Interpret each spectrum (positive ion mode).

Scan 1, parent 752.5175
89.0551:9
121.0636:6 <C8H9O+>
133.0832:9
134.0868:2
147.0763:4
149.0936:2
150.0671:2
177.1123:7 <C8H17O4+>
209.1150:2 <C12H17O3+>
211.1366:2
233.1907:12 <C16H25O+>
234.1937:3
277.2168:11 <C18H29O2+>
278.2165:2
321.2436:3
523.2738:2 <C24H43O12+>
623.3669:2 <C30H55O13+ (C8H19N lost)>
735.4904:15 <C38H71O13+ (NH3 lost)>
736.4968:6
750.5250:2
750.5624:2
752.5176:100 <precursor>
Which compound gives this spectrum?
Tentatively CC(C)(C)CC(C)(C)c1ccc(OCCOCCOCCOCCOCCOCCOCCOCCOCCOCCOCCOCCO)cc1 or a related isomer (C38H70O13, [M+NH4]+). tR 725 s.
Possible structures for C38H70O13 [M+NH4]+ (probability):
0.47 CC(C)(C)CC(C)(C)c1ccc(OCCOCCOCCOCCOCCOCCOCCOCCOCCOCCOCCOCCO)cc1
0.12 CCCCCCCCc1ccc(OCCOCCOCCOCCOCCOCCOCCOCCOCCOCCOCCOCCO)cc1
0.41 none of these

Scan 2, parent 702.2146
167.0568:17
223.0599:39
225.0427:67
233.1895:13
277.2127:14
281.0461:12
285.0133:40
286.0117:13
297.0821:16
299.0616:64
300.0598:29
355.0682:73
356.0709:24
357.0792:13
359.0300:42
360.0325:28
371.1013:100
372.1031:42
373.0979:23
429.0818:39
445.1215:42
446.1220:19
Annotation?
Reads as siloxane background ion. tR 724 s.

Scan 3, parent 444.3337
89.0567:12
121.0605:7
133.0826:4
165.0900:8 <C10H13O2+>
177.1094:5
209.1117:4
233.1890:8 <C16H25O+ (piece *CCOc1ccc(C(C)(C)CC(C)(C)C)cc1)>
277.2155:7
315.1800:61 <C16H27O6+ (piece *c1ccc(OCCOCCOCCOCCOCCO)cc1)>
316.1841:9
427.3071:100 <C24H43O6+ (NH3 lost)>
428.3104:20
429.3165:7
444.3334:39 <precursor>
What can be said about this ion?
Likely CC(C)(C)CC(C)(C)c1ccc(OCCOCCOCCOCCOCCO)cc1 (C24H42O6, [M+NH4]+). Likely class: Benzene and substituted derivatives. tR 725 s.
Possible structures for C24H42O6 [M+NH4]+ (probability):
0.75 CC(C)(C)CC(C)(C)c1ccc(OCCOCCOCCOCCOCCO)cc1
0.05 CCCCCC(C)(C)c1ccc(OCCOCCOCCOCCOCCO)cc1
0.20 none of these

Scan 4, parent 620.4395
87.0407:1
89.0551:5
121.0621:3
131.0658:1
133.0827:10
134.0865:1
147.0775:3
165.0884:3
177.1139:4
221.1381:1 <C10H21O5+>
233.1899:9 <C16H25O+>
234.1910:1
265.1647:1
277.2175:6 <C18H29O2+>
278.2217:2
321.2446:1
491.2890:3
492.2914:1
603.4130:28 <C32H59O10+ (NH3 lost)>
604.4167:10
605.4169:2
620.4389:100 <precursor>
Which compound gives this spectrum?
[M+NH4]+ of C32H58O10; best candidate, uncertain: Igepal CA, CC(C)(C)CC(C)(C)c1ccc(OCCOCCOCCOCCOCCOCCOCCOCCOCCO)cc1. Likely class: Benzene and substituted derivatives. tR 719 s.
Possible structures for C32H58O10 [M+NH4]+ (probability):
0.60 Igepal CA, CC(C)(C)CC(C)(C)c1ccc(OCCOCCOCCOCCOCCOCCOCCOCCOCCO)cc1
0.13 CCCCCCCCc1ccc(OCCOCCOCCOCCOCCOCCOCCOCCOCCO)cc1
0.27 none of these

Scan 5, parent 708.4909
87.0377:1
89.0555:9
121.0630:3 <C8H9O+>
127.0331:1
131.0661:1
133.0831:7
147.0795:2 <C10H11O+>
149.0920:1
163.1136:1
165.0885:4
177.1085:4
177.1306:1
225.0406:2
233.1900:14 <C16H25O+>
234.1923:2
265.1671:1
277.2174:9 <C18H29O2+>
373.1097:1 <C16H21O10+>
641.3474:2
691.4636:15 <C36H67O12+ (NH3 lost)>
692.4689:11
708.4910:100 <precursor>
Best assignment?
[M+NH4]+ of C36H66O12; best candidate, uncertain: Octoxynol-11, CC(C)(C)CC(C)(C)c1ccc(OCCOCCOCCOCCOCCOCCOCCOCCOCCOCCOCCO)cc1. tR 721 s.
Possible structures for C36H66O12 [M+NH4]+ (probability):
0.50 Octoxynol-11, CC(C)(C)CC(C)(C)c1ccc(OCCOCCOCCOCCOCCOCCOCCOCCOCCOCCOCCO)cc1
0.11 CCCCCCCCc1ccc(OCCOCCOCCOCCOCCOCCOCCOCCOCCOCCOCCO)cc1
0.39 none of these

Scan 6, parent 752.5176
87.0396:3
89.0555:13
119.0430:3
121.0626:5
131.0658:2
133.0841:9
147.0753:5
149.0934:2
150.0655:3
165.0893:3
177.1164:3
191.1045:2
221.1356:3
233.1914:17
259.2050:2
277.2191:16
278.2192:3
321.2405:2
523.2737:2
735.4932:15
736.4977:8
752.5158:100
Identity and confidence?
Ion formula C38H74NO13+; adduct and structure open. tR 728 s.

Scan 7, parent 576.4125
87.0403:1
89.0554:9
121.0616:5
133.0842:11 <C6H13O3+ (piece *CCOCCOCCO)>
147.0787:3 <C10H11O+>
149.0976:1
165.0888:5 <C10H13O2+>
177.1117:8 <C8H17O4+ (piece *CCOCCOCCOCCO)>
191.1088:1
209.1161:2 <C12H17O3+>
221.1407:2
233.1907:13 <C16H25O+ (piece *CCOc1ccc(C(C)(C)CC(C)(C)C)cc1)>
234.1927:2
277.2167:14 <C18H29O2+ (piece *CCOCCOc1ccc(C(C)(C)CC(C)(C)C)cc1)>
278.2207:3
321.2442:3
447.2593:7 <C22H39O9+ (piece *c1ccc(OCCOCCOCCOCCOCCOCCOCCOCCO)cc1)>
448.2626:1
559.3865:40 <C30H55O9+ (NH3 lost)>
560.3870:11
561.3927:3
576.4117:100 <precursor>
Which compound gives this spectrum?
Likely Anapoe-X-114, CC(C)(C)CC(C)(C)c1ccc(OCCOCCOCCOCCOCCOCCOCCOCCO)cc1 (C30H54O9, [M+NH4]+). Likely class: Benzene and substituted derivatives. tR 721 s.
Possible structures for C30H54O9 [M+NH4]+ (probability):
0.75 Anapoe-X-114, CC(C)(C)CC(C)(C)c1ccc(OCCOCCOCCOCCOCCOCCOCCOCCO)cc1
0.04 CCCCCCCCc1ccc(OCCOCCOCCOCCOCCOCCOCCOCCO)cc1
0.21 none of these

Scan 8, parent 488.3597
89.0555:9
121.0609:10
133.0834:20
147.0786:4 <C10H11O+>
165.0876:6
177.1123:9
233.1903:12 <C16H25O+ (piece *CCOc1ccc(C(C)(C)CC(C)(C)C)cc1)>
277.2183:17
278.2194:4
321.2451:4
359.2067:41 <C18H31O7+ (piece *c1ccc(OCCOCCOCCOCCOCCOCCO)cc1)>
360.2154:7
471.3328:100 <C26H47O7+ (NH3 lost)>
472.3366:24
473.3389:6
488.3585:75 <precursor>
Identity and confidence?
Likely CC(C)(C)CC(C)(C)c1ccc(OCCOCCOCCOCCOCCOCCO)cc1 (C26H46O7, [M+NH4]+). Likely class: Benzene and substituted derivatives. tR 723 s.
Possible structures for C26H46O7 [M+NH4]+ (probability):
0.76 CC(C)(C)CC(C)(C)c1ccc(OCCOCCOCCOCCOCCOCCO)cc1
0.24 none of these

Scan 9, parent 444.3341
89.0563:10
121.0617:9
133.0844:11
147.0782:3
165.0875:6
177.1159:4
209.1171:4
233.1908:5 <C16H25O+ (piece *CCOc1ccc(C(C)(C)CC(C)(C)C)cc1)>
277.2155:10
315.1811:53 <C16H27O6+ (piece *c1ccc(OCCOCCOCCOCCOCCO)cc1)>
316.1849:6
427.3077:100 <C24H43O6+ (NH3 lost)>
428.3137:18
429.3066:3
444.3354:33 <precursor>
Identity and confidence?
Likely CC(C)(C)CC(C)(C)c1ccc(OCCOCCOCCOCCOCCO)cc1 (C24H42O6, [M+NH4]+). Likely class: Benzene and substituted derivatives. tR 726 s.
Possible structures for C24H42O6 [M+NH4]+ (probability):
0.75 CC(C)(C)CC(C)(C)c1ccc(OCCOCCOCCOCCOCCO)cc1
0.05 CCCCCC(C)(C)c1ccc(OCCOCCOCCOCCOCCO)cc1
0.20 none of these

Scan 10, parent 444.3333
89.0545:8
121.0629:11 <C8H9O+>
133.0848:9
165.0890:8 <C10H13O2+>
177.1088:6
209.1143:3
233.1864:7
277.2118:8
315.1809:72 <C16H27O6+ (piece *c1ccc(OCCOCCOCCOCCOCCO)cc1)>
316.1813:6
427.3079:100 <C24H43O6+ (NH3 lost)>
428.3104:14
429.3174:5
444.3337:43 <precursor>
Which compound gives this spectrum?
Likely CC(C)(C)CC(C)(C)c1ccc(OCCOCCOCCOCCOCCO)cc1 (C24H42O6, [M+NH4]+). Likely class: Benzene and substituted derivatives. tR 728 s.
Possible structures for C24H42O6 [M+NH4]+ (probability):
0.75 CC(C)(C)CC(C)(C)c1ccc(OCCOCCOCCOCCOCCO)cc1
0.05 CCCCCC(C)(C)c1ccc(OCCOCCOCCOCCOCCO)cc1
0.20 none of these

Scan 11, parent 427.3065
80.0520:14
83.0801:12
89.0412:16
89.0564:29
121.0587:44
133.0863:32
165.0920:20 <C10H13O2+>
192.9612:12
209.1175:27 <C12H17O3+>
233.1884:24 <C16H25O+ (C8H18O5 lost)>
249.1120:12
261.8973:11
271.1543:50 <C14H23O5+ (C10H20O lost)>
277.2167:27 <C18H29O2+ (C6H14O4 lost)>
284.8229:17
315.1799:100 <C16H27O6+ (C8H16 lost)>
316.1776:29
322.2381:13
364.7216:12
424.2788:11
425.0974:12
427.3076:35 <precursor>
Which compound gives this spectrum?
Ion formula probably C24H43O6+. Another ion of the same compound would help confirm this. tR 724 s.

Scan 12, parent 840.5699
89.0525:6
115.0731:2
121.0625:4
133.0821:5
147.0747:3
148.0795:2
150.0636:4
165.0913:2 <C10H13O2+>
177.1083:7
193.1219:2 <C12H17O2+>
209.1161:2 <C12H17O3+>
233.1872:11 <C16H25O+>
277.2138:13 <C18H29O2+>
278.2273:3
331.1850:2
669.4246:13
670.4223:5
773.4355:2
787.4745:3
823.5422:9 <C42H79O15+ (NH3 lost)>
824.5514:4
840.5668:100 <precursor>
Identity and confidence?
Ion formula C42H82NO15+; adduct and structure open. A better scan would help confirm this. tR 731 s.

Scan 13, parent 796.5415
89.0539:10
121.0610:4
133.0828:13
147.0837:4
163.1097:2 <C11H15O+>
177.1081:4
177.1236:3
233.1884:15 <C16H25O+>
253.1461:3
259.2022:2 <C18H27O+>
265.1703:3
277.2144:9 <C18H29O2+>
278.2145:3
287.1473:2 <C14H23O6+>
375.2076:3 <C29H27+>
463.2499:2 <C22H39O10+>
551.3148:2
735.5027:2
779.5148:11 <C40H75O14+ (NH3 lost)>
780.5202:7
794.5633:3
796.5427:100 <precursor>
Annotation?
Ion formula probably C40H78NO14+. tR 731 s.
Possible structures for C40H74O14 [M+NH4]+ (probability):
0.14 Triton X-100.13, CC(C)(C)CC(C)(C)c1ccc(OCCOCCOCCOCCOCCOCCOCCOCCOCCOCCOCCOCCOCCO)cc1
0.04 CCCCCCCCc1ccc(OCCOCCOCCOCCOCCOCCOCCOCCOCCOCCOCCOCCOCCO)cc1
0.82 none of these

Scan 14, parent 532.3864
89.0560:11
121.0620:7
133.0841:13
165.0894:9 <C10H13O2+>
177.1128:7
209.1162:3 <C12H17O3+>
221.1382:3
233.1895:16 <C16H25O+ (piece *CCOc1ccc(C(C)(C)CC(C)(C)C)cc1)>
234.1942:3
277.2158:11 <C18H29O2+ (piece *CCOCCOc1ccc(C(C)(C)CC(C)(C)C)cc1)>
278.2216:3
321.2452:3
403.2320:19 <C20H35O8+ (piece *c1ccc(OCCOCCOCCOCCOCCOCCOCCO)cc1)>
404.2365:4
515.3600:73 <C28H51O8+ (NH3 lost)>
516.3632:23
517.3662:4
532.3864:100 <precursor>
Which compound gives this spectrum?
Likely CC(C)(C)CC(C)(C)c1ccc(OCCOCCOCCOCCOCCOCCOCCO)cc1 (C28H50O8, [M+NH4]+). Likely class: Benzene and substituted derivatives. tR 721 s.
Possible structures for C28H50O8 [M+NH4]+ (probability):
0.76 CC(C)(C)CC(C)(C)c1ccc(OCCOCCOCCOCCOCCOCCOCCO)cc1
0.04 CCCCCC(C)(C)c1ccc(OCCOCCOCCOCCOCCOCCOCCO)cc1
0.20 none of these

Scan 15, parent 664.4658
87.0399:2
89.0555:8
121.0613:5
131.0685:1 <C6H11O3+>
133.0827:9
147.0796:3 <C10H11O+>
149.0955:2 <C10H13O+>
165.0888:3 <C10H13O2+>
177.1117:5 <C8H17O4+>
221.1389:2 <C10H21O5+>
233.1908:15 <C16H25O+>
234.1938:3
259.2055:2 <C18H27O+>
277.2167:11 <C18H29O2+>
278.2213:1
309.1916:1 <C14H29O7+>
321.2441:2
535.3115:3 <C26H47O11+ (C8H19N lost)>
647.4377:23 <C34H63O11+ (NH3 lost)>
648.4433:11
649.4462:2
664.4661:100 <precursor>
What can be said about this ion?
[M+NH4]+ of C34H62O11; best candidate, uncertain: Oxtoxynol-10, CC(C)(C)CC(C)(C)c1ccc(OCCOCCOCCOCCOCCOCCOCCOCCOCCOCCO)cc1. Likely class: Benzene and substituted derivatives. tR 720 s.
Possible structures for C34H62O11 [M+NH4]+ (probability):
0.60 Oxtoxynol-10, CC(C)(C)CC(C)(C)c1ccc(OCCOCCOCCOCCOCCOCCOCCOCCOCCOCCO)cc1
0.10 CCCCCCCCc1ccc(OCCOCCOCCOCCOCCOCCOCCOCCOCCOCCO)cc1
0.04 CCCCCC(C)(C)c1ccc(OCCOCCOCCOCCOCCOCCOCCOCCOCCOCCO)cc1
0.26 none of these

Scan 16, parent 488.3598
89.0554:10
90.0565:4
121.0621:12
133.0843:12
165.0895:10 <C10H13O2+>
177.1117:12
221.1335:3
233.1905:16 <C16H25O+ (piece *CCOc1ccc(C(C)(C)CC(C)(C)C)cc1)>
234.1908:7
277.2155:14
278.2182:5
321.2453:6
359.2068:44 <C18H31O7+ (piece *c1ccc(OCCOCCOCCOCCOCCOCCO)cc1)>
360.2094:8
471.3326:100 <C26H47O7+ (NH3 lost)>
472.3358:27
473.3390:3
488.3605:83 <precursor>
Which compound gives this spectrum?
Likely CC(C)(C)CC(C)(C)c1ccc(OCCOCCOCCOCCOCCOCCO)cc1 (C26H46O7, [M+NH4]+). Likely class: Benzene and substituted derivatives. tR 724 s.
Possible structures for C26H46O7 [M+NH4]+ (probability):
0.76 CC(C)(C)CC(C)(C)c1ccc(OCCOCCOCCOCCOCCOCCO)cc1
0.24 none of these

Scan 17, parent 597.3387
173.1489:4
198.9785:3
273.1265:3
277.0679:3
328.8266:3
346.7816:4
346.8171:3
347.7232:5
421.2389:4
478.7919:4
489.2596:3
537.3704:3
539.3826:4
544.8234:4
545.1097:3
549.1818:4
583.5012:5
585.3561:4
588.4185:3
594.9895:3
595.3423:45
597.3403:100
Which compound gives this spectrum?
Ion formula C30H54KO9+; adduct and structure open. Another ion of the same compound would help confirm this. tR 730 s.

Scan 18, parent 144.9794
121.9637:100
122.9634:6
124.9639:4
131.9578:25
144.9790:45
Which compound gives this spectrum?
Reads as inorganic or metal-containing ion. A better scan would help confirm this. tR 729 s.

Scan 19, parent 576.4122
87.0391:1
89.0554:5
121.0624:3
133.0827:8
147.0792:1
165.0899:3 <C10H13O2+>
177.1122:5 <C8H17O4+ (piece *CCOCCOCCOCCO)>
209.1154:1
221.1376:2 <C10H21O5+ (piece *CCOCCOCCOCCOCCO)>
233.1903:9 <C16H25O+ (piece *CCOc1ccc(C(C)(C)CC(C)(C)C)cc1)>
277.2167:8 <C18H29O2+ (piece *CCOCCOc1ccc(C(C)(C)CC(C)(C)C)cc1)>
278.2211:2
321.2421:2
447.2608:5 <C22H39O9+ (piece *c1ccc(OCCOCCOCCOCCOCCOCCOCCOCCO)cc1)>
448.2611:2
559.3859:40 <C30H55O9+ (NH3 lost)>
560.3885:14
561.3909:3
576.4124:100 <precursor>
Annotation?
Likely Anapoe-X-114, CC(C)(C)CC(C)(C)c1ccc(OCCOCCOCCOCCOCCOCCOCCOCCO)cc1 (C30H54O9, [M+NH4]+). Likely class: Benzene and substituted derivatives. tR 724 s.
Possible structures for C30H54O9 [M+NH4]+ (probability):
0.75 Anapoe-X-114, CC(C)(C)CC(C)(C)c1ccc(OCCOCCOCCOCCOCCOCCOCCOCCO)cc1
0.04 CCCCCCCCc1ccc(OCCOCCOCCOCCOCCOCCOCCOCCO)cc1
0.21 none of these

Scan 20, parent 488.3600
89.0559:18
121.0626:13
133.0825:11
147.0754:4
165.0910:10 <C10H13O2+>
177.1104:7
209.1178:6 <C12H17O3+>
233.1886:13 <C16H25O+ (piece *CCOc1ccc(C(C)(C)CC(C)(C)C)cc1)>
234.1951:6
277.2162:17
321.2391:4
359.2083:34 <C18H31O7+ (piece *c1ccc(OCCOCCOCCOCCOCCOCCO)cc1)>
360.2099:7
471.3336:100 <C26H47O7+ (NH3 lost)>
472.3376:21
473.3310:4
488.3593:72 <precursor>
Which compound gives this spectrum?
Likely CC(C)(C)CC(C)(C)c1ccc(OCCOCCOCCOCCOCCOCCO)cc1 (C26H46O7, [M+NH4]+). Likely class: Benzene and substituted derivatives. tR 721 s.
Possible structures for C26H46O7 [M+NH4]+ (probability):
0.76 CC(C)(C)CC(C)(C)c1ccc(OCCOCCOCCOCCOCCOCCO)cc1
0.24 none of these

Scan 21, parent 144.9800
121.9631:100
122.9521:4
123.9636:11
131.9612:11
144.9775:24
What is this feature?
Reads as inorganic or metal-containing ion. A better scan would help confirm this. tR 728 s.

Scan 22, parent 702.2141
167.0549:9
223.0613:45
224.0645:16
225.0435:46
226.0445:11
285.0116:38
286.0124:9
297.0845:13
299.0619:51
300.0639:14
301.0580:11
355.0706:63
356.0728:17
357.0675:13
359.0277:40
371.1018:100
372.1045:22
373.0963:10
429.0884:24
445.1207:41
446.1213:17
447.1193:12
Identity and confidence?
Reads as siloxane background ion. tR 723 s.

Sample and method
Organism: Citrus sinensis
MS platform: maXis 4G
Study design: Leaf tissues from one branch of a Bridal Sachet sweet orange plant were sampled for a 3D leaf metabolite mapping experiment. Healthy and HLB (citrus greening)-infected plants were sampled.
Extract: ethanol (100%)
Material: leaf
Data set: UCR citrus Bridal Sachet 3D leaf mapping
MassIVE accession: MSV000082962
